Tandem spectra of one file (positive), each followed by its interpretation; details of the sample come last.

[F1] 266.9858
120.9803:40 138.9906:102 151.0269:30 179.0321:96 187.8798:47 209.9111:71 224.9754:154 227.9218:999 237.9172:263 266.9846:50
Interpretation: Reads as inorganic or metal-containing ion. Eluted at 0.1 min.

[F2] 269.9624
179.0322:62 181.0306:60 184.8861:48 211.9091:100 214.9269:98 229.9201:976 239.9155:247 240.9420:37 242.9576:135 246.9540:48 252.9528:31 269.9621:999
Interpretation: Reads as inorganic or metal-containing ion. Eluted at 0.2 min.

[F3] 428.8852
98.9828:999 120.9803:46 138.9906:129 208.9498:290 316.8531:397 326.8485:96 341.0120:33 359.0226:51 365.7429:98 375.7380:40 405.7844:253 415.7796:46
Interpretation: Reads as inorganic or metal-containing ion. Eluted at 0.3 min.

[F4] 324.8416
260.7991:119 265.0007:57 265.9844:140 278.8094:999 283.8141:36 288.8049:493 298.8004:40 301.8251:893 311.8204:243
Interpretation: Reads as inorganic or metal-containing ion. Eluted at 0.3 min.

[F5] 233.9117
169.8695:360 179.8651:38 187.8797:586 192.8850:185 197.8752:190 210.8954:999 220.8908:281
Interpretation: Reads as inorganic or metal-containing ion. Eluted at 0.4 min.

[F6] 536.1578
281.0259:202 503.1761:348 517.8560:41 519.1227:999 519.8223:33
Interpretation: Reads as siloxane background ion. This scan alone may not settle the call. Eluted at 0.4 min.

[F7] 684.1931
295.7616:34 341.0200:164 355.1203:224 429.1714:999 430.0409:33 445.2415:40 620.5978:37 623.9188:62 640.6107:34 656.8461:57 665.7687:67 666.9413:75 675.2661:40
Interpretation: Reads as siloxane background ion. This scan alone may not settle the call. Eluted at 0.7 min.

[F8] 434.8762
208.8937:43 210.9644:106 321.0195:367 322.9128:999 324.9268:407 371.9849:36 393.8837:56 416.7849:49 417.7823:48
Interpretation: Reads as inorganic or metal-containing ion. Eluted at 0.7 min.

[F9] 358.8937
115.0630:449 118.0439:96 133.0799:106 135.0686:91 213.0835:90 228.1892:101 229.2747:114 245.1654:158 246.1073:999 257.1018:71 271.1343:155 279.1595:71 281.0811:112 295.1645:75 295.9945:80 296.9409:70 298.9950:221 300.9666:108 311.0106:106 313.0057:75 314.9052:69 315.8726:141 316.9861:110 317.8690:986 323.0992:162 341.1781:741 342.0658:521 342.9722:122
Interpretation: Reads as inorganic or metal-containing ion. This scan alone may not settle the call. Eluted at 0.7 min.

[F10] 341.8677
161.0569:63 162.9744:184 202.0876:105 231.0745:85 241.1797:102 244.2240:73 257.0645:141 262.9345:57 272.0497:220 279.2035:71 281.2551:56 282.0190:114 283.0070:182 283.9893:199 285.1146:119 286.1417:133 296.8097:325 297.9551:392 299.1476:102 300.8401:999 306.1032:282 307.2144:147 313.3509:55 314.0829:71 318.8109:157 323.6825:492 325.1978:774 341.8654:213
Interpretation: Reads as inorganic or metal-containing ion. This scan alone may not settle the call. Eluted at 0.8 min.

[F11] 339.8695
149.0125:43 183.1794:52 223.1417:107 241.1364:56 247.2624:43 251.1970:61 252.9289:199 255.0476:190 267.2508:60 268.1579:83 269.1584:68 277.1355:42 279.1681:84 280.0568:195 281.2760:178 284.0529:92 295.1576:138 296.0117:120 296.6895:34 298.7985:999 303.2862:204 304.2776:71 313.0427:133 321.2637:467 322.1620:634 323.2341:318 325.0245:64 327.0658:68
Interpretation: Reads as inorganic or metal-containing ion. This scan alone may not settle the call. Eluted at 1.0 min.

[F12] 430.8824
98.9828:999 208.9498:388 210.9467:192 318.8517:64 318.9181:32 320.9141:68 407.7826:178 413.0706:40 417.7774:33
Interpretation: Reads as inorganic or metal-containing ion. Eluted at 1.1 min.

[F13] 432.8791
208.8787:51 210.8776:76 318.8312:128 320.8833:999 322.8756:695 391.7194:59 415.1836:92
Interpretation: Reads as inorganic or metal-containing ion. Eluted at 1.1 min.

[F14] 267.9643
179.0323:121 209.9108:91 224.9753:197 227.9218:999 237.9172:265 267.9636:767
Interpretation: Reads as inorganic or metal-containing ion. Eluted at 1.1 min.

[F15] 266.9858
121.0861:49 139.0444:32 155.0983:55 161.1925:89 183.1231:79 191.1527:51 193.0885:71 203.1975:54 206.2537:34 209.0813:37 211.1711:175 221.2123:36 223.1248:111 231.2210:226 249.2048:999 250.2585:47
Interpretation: Reads as inorganic or metal-containing ion. This scan alone may not settle the call. Eluted at 1.2 min.

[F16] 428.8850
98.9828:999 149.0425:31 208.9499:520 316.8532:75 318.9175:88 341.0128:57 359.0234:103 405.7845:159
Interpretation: Reads as inorganic or metal-containing ion. Eluted at 1.3 min.

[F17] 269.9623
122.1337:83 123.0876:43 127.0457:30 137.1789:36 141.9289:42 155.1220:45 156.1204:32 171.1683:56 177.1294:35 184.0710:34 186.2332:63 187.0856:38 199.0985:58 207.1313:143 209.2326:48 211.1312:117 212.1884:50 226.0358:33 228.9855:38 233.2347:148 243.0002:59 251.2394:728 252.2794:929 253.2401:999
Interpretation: Reads as inorganic or metal-containing ion. This scan alone may not settle the call. Eluted at 1.3 min.

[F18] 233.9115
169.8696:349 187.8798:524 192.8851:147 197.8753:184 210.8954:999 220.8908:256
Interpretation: Reads as inorganic or metal-containing ion. Eluted at 1.4 min.

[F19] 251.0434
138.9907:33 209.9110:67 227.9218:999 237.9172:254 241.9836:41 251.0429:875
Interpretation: Reads as inorganic or metal-containing ion. Eluted at 1.5 min.

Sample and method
Species: Homo sapiens
Acquired on: LTQ Orbitrap Velos
Treatment: pandemic H1N1 influenza virus (Cal04)
Extract: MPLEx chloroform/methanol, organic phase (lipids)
Strain: Calu-3
Time: 48 h
Material: cultured lung cells, lipid extract
Method: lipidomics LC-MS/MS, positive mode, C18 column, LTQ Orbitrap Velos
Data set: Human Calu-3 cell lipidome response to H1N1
Keywords: omics, lipidomics, H7N9
